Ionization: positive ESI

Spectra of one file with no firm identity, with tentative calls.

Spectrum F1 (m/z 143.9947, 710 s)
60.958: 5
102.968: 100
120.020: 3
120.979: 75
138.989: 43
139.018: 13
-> Likely inorganic or metal-containing ion.

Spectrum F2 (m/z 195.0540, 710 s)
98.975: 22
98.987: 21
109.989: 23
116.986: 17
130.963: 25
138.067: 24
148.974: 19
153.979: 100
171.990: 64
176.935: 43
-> Unassigned.

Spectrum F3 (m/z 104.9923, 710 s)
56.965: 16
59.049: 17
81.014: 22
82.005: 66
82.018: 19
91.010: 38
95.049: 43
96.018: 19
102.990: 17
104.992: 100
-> No annotation.
